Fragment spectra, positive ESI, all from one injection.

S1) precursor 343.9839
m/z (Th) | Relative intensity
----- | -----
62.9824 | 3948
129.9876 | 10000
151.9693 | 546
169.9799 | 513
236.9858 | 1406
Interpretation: Likely inorganic or metal-containing ion. (p = 0.80). It comes off at 718 s.

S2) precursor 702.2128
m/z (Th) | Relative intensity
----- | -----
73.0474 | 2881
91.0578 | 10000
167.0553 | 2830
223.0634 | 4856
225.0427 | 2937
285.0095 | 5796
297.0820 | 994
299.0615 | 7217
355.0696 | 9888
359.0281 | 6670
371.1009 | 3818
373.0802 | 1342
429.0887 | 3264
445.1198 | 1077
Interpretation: Likely siloxane background ion. (p = 0.95). It comes off at 711 s.

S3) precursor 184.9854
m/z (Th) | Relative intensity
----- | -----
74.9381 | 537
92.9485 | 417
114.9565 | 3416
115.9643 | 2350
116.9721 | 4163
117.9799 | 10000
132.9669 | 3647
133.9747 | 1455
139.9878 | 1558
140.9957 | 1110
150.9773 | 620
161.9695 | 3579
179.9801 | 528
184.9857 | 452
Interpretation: Likely inorganic or metal-containing ion. (p = 0.80). It comes off at 707 s.

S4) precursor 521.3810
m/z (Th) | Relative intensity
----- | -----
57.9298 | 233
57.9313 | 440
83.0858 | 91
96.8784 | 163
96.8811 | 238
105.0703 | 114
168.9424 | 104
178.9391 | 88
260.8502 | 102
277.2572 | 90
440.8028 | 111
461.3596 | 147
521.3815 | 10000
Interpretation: Best ion formula, uncertain: C29H54NaO6+. Another ion of the same compound would help confirm this. It comes off at 718 s.

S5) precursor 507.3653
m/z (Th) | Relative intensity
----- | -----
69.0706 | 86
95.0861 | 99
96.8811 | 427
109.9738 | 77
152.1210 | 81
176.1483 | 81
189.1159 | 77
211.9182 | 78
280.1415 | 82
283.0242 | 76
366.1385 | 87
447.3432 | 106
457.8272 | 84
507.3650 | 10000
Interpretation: Best ion formula, uncertain: C28H52NaO6+. It comes off at 708 s.

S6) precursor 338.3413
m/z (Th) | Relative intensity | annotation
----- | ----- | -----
57.0706 | 2871 | C4H9+
69.0705 | 3523 | C5H9+
71.0862 | 1920 | C5H11+
81.0704 | 2043 | C6H9+
83.0861 | 4209 | C6H11+
95.0860 | 2297 | C7H11+
97.1016 | 3718 | C7H13+
109.1014 | 1577 | C8H13+
111.1171 | 1813 | C8H15+
121.1013 | 1495 | C9H13+
135.1168 | 1647 | C10H15+
303.3044 | 2225 | C22H39+
321.3148 | 3174 | 
338.3413 | 10000 | C22H44NO+ precursor
Interpretation: Ion C22H44NO+, likely [M+H]+ of C22H43NO; structure open. (p = 0.96). It comes off at 723 s.

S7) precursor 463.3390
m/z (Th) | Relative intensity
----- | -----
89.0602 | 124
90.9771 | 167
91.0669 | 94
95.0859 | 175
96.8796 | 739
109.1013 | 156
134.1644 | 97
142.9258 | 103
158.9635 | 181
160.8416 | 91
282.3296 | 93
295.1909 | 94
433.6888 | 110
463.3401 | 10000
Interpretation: Low-mass fragments fit 109.1013 C8H13+, 95.0859 C7H11+, 89.0602 C4H9O2+. It comes off at 704 s.

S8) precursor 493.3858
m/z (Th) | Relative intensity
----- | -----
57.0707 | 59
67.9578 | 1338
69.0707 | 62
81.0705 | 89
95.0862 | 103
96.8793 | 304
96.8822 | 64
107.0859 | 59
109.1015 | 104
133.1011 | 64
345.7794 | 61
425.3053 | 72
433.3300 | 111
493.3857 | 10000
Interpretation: Low-mass fragments fit 109.1015 C8H13+, 95.0862 C7H11+, 81.0705 C6H9+. It comes off at 706 s.

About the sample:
Source given for the study: environmental samples
Acquired on: QExactive+
Preparation in this study: Dried extracts redissolved in 50% aqueous methanol; C18 UHPLC, water/acetonitrile with 0.1% formic acid, 0.4 mL/min gradient; Q Exactive+ positive mode data-dependent MS/MS.
Sample: material: seawater DOM extract (SPE PPL) mixed with algal extract; treatment: DOM plus low algal extract (5 ug)
Dataset: DOM LCMS Interlab Ring Trial - Lab 9
MassIVE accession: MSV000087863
